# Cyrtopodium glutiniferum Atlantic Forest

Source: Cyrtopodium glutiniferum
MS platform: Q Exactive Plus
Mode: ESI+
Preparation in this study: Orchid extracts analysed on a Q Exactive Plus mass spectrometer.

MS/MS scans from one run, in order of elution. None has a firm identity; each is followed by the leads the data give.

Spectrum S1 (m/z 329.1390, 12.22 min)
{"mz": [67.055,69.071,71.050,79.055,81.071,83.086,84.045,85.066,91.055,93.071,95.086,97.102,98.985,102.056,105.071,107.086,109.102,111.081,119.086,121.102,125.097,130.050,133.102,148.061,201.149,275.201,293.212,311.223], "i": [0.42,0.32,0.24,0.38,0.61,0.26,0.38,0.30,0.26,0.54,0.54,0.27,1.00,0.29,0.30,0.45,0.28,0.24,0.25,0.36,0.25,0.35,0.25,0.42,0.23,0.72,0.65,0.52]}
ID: The ion is C19H21O5+. Another ion of the same compound would help confirm this. Estimated probability 0.91.
Peaks:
m/z 67.055 C5H7+
m/z 69.071 C5H9+
m/z 71.050 C4H7O+
m/z 79.055 C6H7+
m/z 81.071 C6H9+
m/z 83.086 C6H11+
m/z 85.066 C5H9O+
m/z 91.055 C7H7+
m/z 93.071 C7H9+
m/z 95.086 C7H11+
m/z 97.102 C7H13+
m/z 105.071 C8H9+
m/z 107.086 C8H11+
m/z 109.102 C8H13+
m/z 111.081 C7H11O+
m/z 119.086 C9H11+
m/z 121.102 C9H13+
m/z 125.097 C8H13O+
m/z 133.102 C10H13+ (C9H8O5 lost)

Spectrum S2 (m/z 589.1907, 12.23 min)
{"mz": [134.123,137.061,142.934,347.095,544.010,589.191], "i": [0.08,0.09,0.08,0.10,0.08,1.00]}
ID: The ion is C27H34NaO13+. A better scan would help confirm this.

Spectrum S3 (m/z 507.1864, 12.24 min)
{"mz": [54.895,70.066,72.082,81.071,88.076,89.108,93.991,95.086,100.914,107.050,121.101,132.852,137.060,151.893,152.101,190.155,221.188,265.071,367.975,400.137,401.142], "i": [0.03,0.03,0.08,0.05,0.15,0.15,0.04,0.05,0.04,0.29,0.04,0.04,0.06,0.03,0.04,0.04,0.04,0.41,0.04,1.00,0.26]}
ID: Fragments with one fitting formula: 107.050 C7H7O+, 89.108 C4H13N2+, 88.076 C4H10NO+, 81.071 C6H9+, 72.082 C4H10N+.

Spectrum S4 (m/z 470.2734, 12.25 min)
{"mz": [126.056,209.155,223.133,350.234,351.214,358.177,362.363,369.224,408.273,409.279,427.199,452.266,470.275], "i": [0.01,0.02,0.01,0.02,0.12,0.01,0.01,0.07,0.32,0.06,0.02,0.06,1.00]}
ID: C22H41NNaO8+; most likely C22H41NO8 as [M+Na]+. No structure assigned. Estimated probability 0.78.
Structure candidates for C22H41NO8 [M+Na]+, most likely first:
CC(O)C(NC(=O)CCCCCCCCCCCOC1OC(C)C(O)CC1O)C(=O)O (in silico): 6%
CC(CCCCCCCCCC(=O)NC(C(=O)O)C(C)O)OC1OC(C)C(O)CC1O (in silico): 5%
none of these: 89%
Peaks:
m/z 209.155 C13H21O2+
m/z 350.234 C20H32NO4+ (C2H9NaO4 lost)
m/z 408.273 C21H39NNaO5+ (CH2O3 lost)
m/z 470.275 precursor

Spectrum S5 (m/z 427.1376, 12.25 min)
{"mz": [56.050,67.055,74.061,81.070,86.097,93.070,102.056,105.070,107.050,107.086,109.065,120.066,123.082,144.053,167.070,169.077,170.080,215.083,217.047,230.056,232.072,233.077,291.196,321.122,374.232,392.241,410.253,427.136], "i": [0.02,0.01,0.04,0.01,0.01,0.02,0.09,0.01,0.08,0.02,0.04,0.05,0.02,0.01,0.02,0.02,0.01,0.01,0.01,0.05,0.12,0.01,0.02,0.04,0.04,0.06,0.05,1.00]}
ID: Fragments with one fitting formula: 123.082 C8H11O+, 120.066 C4H10NO3+, 109.065 C7H9O+, 107.086 C8H11+, 107.050 C7H7O+, 105.070 C8H9+, 102.056 C4H8NO2+, 93.070 C7H9+, 86.097 C5H12N+, 81.070 C6H9+, 74.061 C3H8NO+, 67.055 C5H7+.

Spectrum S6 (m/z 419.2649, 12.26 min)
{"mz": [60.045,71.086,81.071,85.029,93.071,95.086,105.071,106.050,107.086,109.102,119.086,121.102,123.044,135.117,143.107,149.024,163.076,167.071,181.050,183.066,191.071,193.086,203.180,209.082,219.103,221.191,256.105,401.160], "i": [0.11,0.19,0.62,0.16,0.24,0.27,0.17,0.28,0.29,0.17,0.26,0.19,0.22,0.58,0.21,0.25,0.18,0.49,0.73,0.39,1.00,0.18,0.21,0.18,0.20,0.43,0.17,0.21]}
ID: Ion formula probably C21H39O8+. Another ion of the same compound would help confirm this. Estimated probability 0.81.
Peaks:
m/z 71.086 C5H11+
m/z 81.071 C6H9+
m/z 85.029 C4H5O2+
m/z 93.071 C7H9+
m/z 95.086 C7H11+
m/z 105.071 C8H9+
m/z 107.086 C8H11+
m/z 109.102 C8H13+
m/z 119.086 C9H11+
m/z 121.102 C9H13+
m/z 123.044 C7H7O2+
m/z 135.117 C10H15+
m/z 143.107 C8H15O2+
m/z 149.024 C8H5O3+
m/z 163.076 C10H11O2+
m/z 167.071 C9H11O3+
m/z 181.050 C9H9O4+
m/z 183.066 C9H11O4+
m/z 191.071 C11H11O3+
m/z 193.086 C11H13O3+
m/z 209.082 C11H13O4+
m/z 219.103 C13H15O3+
m/z 221.191 C15H25O+ (C6H14O7 lost)

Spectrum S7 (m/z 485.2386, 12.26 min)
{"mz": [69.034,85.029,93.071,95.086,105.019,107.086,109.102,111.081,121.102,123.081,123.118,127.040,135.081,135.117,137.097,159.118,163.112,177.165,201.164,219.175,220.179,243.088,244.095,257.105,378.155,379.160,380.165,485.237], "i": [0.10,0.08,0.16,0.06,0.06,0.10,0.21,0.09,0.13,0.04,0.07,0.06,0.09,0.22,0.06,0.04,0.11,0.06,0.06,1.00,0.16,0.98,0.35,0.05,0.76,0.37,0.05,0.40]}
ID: Ion formula probably C24H37O10+. The call may need more than this one scan. Estimated probability 0.66.
Peaks:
m/z 69.034 C4H5O+
m/z 85.029 C4H5O2+
m/z 93.071 C7H9+
m/z 95.086 C7H11+
m/z 105.019 C3H5O4+
m/z 107.086 C8H11+
m/z 109.102 C8H13+
m/z 111.081 C7H11O+
m/z 121.102 C9H13+
m/z 123.081 C8H11O+
m/z 123.118 C9H15+
m/z 127.040 C6H7O3+
m/z 135.081 C9H11O+
m/z 135.117 C10H15+
m/z 137.097 C9H13O+
m/z 159.118 C12H15+
m/z 163.112 C11H15O+
m/z 177.165 C13H21+
m/z 201.164 C15H21+
m/z 219.175 C15H23O+
m/z 243.088 C11H15O6+
m/z 378.155 C16H26O10+•
m/z 485.237 precursor

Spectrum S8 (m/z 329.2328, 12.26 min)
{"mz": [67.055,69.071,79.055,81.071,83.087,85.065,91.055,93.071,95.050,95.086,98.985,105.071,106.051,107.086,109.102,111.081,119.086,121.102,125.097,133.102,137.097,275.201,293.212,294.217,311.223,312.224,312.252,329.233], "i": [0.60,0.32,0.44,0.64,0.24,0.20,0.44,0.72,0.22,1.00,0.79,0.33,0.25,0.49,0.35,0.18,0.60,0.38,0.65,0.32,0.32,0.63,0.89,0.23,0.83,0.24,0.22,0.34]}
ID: A weak lead: FA 18:2;O3, C18H32O5, [M+H]+. Estimated probability 0.55.
Peaks:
m/z 67.055 C5H7+
m/z 69.071 C5H9+
m/z 79.055 C6H7+
m/z 81.071 C6H9+
m/z 83.087 C6H11+
m/z 85.065 C5H9O+
m/z 91.055 C7H7+
m/z 93.071 C7H9+
m/z 95.050 C6H7O+
m/z 95.086 C7H11+
m/z 105.071 C8H9+
m/z 107.086 C8H11+
m/z 109.102 C8H13+
m/z 111.081 C7H11O+
m/z 119.086 C9H11+
m/z 121.102 C9H13+
m/z 125.097 C8H13O+
m/z 133.102 C10H13+ (C8H20O5 lost)
m/z 137.097 C9H13O+ (C9H20O4 lost)
m/z 275.201 C18H27O2+ (3 H2O lost)
m/z 293.212 C18H29O3+ (2 H2O lost)
m/z 311.223 C18H31O4+ (H2O lost)
m/z 329.233 precursor

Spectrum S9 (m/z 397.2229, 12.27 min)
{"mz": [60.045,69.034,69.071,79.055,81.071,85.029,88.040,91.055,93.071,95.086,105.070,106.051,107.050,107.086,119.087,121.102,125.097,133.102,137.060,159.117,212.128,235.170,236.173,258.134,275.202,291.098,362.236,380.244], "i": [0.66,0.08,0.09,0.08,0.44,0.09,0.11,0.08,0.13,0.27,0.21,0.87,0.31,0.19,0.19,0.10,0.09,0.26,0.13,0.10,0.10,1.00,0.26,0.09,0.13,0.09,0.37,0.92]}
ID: C21H33O7+; most likely C21H32O7 as [M+H]+. No structure assigned. A better scan would help confirm this. Estimated probability 0.89.
Peaks:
m/z 69.034 C4H5O+
m/z 69.071 C5H9+
m/z 79.055 C6H7+
m/z 81.071 C6H9+
m/z 85.029 C4H5O2+
m/z 91.055 C7H7+
m/z 93.071 C7H9+
m/z 95.086 C7H11+
m/z 105.070 C8H9+
m/z 107.050 C7H7O+
m/z 107.086 C8H11+
m/z 119.087 C9H11+
m/z 121.102 C9H13+
m/z 125.097 C8H13O+
m/z 133.102 C10H13+
m/z 137.060 C8H9O2+
m/z 159.117 C12H15+
m/z 235.170 C15H23O2+ (C6H10O5 lost)
m/z 275.202 C18H27O2+ (C3H6O5 lost)

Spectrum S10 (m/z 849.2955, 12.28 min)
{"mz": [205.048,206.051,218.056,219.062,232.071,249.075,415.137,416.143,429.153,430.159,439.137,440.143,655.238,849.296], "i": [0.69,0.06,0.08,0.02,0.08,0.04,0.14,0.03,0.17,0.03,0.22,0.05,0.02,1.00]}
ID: C42H50NaO17+; most likely C42H50O17 as [M+Na]+. No structure assigned. Estimated probability 0.72.
Peaks:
m/z 205.048 C9H10NaO4+
m/z 218.056 C10H11NaO4+•
m/z 232.071 C11H13NaO4+•
m/z 249.075 C11H14NaO5+
m/z 429.153 C21H26NaO8+
m/z 849.296 precursor

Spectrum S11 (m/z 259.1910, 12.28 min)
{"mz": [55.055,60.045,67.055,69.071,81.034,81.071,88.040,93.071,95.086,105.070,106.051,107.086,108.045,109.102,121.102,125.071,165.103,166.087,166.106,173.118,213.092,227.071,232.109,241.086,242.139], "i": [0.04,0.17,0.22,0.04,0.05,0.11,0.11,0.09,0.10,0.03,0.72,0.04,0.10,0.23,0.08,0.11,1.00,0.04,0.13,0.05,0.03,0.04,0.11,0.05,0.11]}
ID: Ion formula probably C14H27O4+. Some main peaks are unassigned, so the spectrum may be mixed.

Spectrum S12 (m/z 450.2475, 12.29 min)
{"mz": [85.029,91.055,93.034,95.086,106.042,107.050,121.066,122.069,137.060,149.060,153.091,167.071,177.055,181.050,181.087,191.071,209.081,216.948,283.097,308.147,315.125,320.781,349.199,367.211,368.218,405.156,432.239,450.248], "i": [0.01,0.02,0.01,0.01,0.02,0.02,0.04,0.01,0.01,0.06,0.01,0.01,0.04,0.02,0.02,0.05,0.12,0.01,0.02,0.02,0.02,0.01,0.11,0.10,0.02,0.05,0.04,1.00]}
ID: Ion formula probably C22H37NNaO7+. Another ion of the same compound would help confirm this. Estimated probability 0.72.
Peaks:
m/z 85.029 C4H5O2+
m/z 91.055 C7H7+
m/z 93.034 C6H5O+
m/z 95.086 C7H11+
m/z 106.042 C7H6O+•
m/z 107.050 C7H7O+
m/z 121.066 C8H9O+
m/z 137.060 C8H9O2+
m/z 149.060 C9H9O2+
m/z 153.091 C9H13O2+
m/z 167.071 C9H11O3+
m/z 177.055 C10H9O3+
m/z 181.050 C9H9O4+
m/z 181.087 C10H13O3+
m/z 191.071 C11H11O3+
m/z 209.081 C11H13O4+
m/z 367.211 C18H32NaO6+ (C4H5NO lost)
m/z 432.239 C22H35NNaO6+ (H2O lost)
m/z 450.248 precursor

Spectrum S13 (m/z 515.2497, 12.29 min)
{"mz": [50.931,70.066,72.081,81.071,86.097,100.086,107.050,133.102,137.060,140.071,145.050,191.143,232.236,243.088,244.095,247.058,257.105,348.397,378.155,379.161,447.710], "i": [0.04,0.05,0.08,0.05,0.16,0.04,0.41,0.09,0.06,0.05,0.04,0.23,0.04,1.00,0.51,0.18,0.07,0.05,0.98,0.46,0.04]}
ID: Mass differences fit C12H20O10 to 191.143. Fragments with one fitting formula: 133.102 C10H13+, 107.050 C7H7O+, 86.097 C5H12N+, 81.071 C6H9+, 72.081 C4H10N+.

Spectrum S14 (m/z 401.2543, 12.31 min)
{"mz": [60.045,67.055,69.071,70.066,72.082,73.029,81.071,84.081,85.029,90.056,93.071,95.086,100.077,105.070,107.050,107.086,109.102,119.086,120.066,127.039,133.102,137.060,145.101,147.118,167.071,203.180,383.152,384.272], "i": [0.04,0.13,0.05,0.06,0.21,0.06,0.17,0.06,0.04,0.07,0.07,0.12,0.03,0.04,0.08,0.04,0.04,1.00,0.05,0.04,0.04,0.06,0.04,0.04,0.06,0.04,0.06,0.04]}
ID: Ion formula probably C21H37O7+. Estimated probability 0.65.
Peaks:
m/z 67.055 C5H7+
m/z 69.071 C5H9+
m/z 73.029 C3H5O2+
m/z 81.071 C6H9+
m/z 93.071 C7H9+
m/z 95.086 C7H11+
m/z 107.050 C7H7O+
m/z 107.086 C8H11+
m/z 109.102 C8H13+
m/z 119.086 C9H11+
m/z 133.102 C10H13+
m/z 137.060 C8H9O2+
m/z 167.071 C9H11O3+

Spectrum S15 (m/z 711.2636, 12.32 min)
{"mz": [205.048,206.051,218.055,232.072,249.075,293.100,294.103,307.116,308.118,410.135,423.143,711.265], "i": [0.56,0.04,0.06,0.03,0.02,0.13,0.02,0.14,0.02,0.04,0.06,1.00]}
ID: C35H44NaO14+; most likely C35H44O14 as [M+Na]+. No structure assigned. Estimated probability 0.84.
Peaks:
m/z 205.048 C9H10NaO4+
m/z 218.055 C10H11NaO4+•
m/z 249.075 C11H14NaO5+
m/z 293.100 C13H18NaO6+
m/z 307.116 C14H20NaO6+
m/z 423.143 C22H24NaO7+
m/z 711.265 precursor
